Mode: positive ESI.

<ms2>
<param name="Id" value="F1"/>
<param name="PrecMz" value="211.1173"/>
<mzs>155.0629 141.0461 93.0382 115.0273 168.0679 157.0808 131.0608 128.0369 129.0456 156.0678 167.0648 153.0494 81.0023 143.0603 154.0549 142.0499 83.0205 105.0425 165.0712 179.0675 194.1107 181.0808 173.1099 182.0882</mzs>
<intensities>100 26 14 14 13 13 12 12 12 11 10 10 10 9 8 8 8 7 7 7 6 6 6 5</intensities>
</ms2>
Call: Not annotated. It comes off at 4.8 min.

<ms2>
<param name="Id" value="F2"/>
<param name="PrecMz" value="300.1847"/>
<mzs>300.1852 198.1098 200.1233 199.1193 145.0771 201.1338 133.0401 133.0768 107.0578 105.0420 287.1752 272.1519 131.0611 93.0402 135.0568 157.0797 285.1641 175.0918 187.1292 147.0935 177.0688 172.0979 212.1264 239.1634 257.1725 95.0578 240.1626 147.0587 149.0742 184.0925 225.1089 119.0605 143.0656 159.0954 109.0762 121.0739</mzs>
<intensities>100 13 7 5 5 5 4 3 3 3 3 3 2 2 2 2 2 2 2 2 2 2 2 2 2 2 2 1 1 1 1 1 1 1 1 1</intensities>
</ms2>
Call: Precursor loses C2H4 to 272.1519, C2H4O2 to 240.1626. By mass alone: 109.0762 C6H9N2+. It comes off at 3.4 min.

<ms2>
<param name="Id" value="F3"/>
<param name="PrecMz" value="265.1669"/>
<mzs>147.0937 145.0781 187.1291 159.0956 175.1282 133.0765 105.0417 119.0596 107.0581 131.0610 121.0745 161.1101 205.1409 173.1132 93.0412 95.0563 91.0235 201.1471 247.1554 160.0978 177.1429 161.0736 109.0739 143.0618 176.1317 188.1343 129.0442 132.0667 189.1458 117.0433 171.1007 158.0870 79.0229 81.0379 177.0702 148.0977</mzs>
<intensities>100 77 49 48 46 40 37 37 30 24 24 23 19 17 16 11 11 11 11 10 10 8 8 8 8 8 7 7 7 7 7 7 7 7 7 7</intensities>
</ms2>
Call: Precursor loses H2O to 247.1554. It comes off at 3.3 min.

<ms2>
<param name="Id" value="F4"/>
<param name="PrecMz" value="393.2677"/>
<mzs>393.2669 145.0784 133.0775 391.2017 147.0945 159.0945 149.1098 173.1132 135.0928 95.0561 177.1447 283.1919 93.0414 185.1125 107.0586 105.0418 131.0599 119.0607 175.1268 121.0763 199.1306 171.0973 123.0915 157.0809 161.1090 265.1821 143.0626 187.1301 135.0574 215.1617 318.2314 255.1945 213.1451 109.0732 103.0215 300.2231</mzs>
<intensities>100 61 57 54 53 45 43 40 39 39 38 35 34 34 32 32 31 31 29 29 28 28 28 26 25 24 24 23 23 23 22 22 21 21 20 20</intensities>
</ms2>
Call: By mass alone: 131.0599 C8H7N2+, 123.0915 C7H11N2+, 121.0763 C7H9N2+, 119.0607 C7H7N2+. It comes off at 3.9 min.

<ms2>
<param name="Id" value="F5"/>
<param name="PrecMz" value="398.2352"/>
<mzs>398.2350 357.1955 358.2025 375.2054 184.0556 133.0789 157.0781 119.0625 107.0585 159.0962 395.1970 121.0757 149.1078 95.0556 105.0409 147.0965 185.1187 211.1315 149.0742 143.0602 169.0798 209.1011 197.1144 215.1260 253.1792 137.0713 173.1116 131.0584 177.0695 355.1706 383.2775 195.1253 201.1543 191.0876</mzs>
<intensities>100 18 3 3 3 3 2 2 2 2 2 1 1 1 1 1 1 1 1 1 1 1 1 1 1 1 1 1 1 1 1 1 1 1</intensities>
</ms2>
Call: By mass alone: 149.1078 C9H13N2+, 143.0602 C9H7N2+, 121.0757 C7H9N2+. It comes off at 4.5 min.

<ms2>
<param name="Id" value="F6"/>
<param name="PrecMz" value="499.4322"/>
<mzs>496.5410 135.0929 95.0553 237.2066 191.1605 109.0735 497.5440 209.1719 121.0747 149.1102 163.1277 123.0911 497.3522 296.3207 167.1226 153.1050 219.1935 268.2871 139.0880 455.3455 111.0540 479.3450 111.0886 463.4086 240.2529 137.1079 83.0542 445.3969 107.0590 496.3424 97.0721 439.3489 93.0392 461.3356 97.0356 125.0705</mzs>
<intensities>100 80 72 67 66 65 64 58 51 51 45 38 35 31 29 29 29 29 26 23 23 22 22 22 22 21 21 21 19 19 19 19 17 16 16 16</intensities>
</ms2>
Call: By mass alone: 125.0705 C6H9N2O+. It comes off at 6.7 min.

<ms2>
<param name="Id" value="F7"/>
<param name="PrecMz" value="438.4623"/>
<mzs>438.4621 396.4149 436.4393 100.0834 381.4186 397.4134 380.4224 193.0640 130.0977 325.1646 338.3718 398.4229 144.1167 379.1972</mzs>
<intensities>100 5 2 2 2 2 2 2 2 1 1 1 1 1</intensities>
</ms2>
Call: Precursor loses C3H6 to 396.4149. By mass alone: 130.0977 C5H12N3O+. It comes off at 9.0 min.

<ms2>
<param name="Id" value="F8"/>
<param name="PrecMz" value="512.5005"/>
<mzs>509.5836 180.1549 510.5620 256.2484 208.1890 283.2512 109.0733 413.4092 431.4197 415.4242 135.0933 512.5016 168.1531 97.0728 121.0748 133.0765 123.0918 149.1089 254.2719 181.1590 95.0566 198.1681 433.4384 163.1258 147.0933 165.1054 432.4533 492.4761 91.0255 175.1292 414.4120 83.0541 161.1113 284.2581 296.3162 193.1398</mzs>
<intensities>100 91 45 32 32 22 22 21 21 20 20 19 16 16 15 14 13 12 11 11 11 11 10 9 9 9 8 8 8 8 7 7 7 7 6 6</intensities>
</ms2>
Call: By mass alone: 123.0918 C7H11N2+. It comes off at 7.6 min.

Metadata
Organism or sample type: Trachymyrmex septentrionalis and its fungal garden
Mass spectrometer: impact HD
Material: fungus garden
Latitude and longitude as deposited: 39.92 N, 74.52 W
Extract: dichloromethane:methanol 2:1
Title: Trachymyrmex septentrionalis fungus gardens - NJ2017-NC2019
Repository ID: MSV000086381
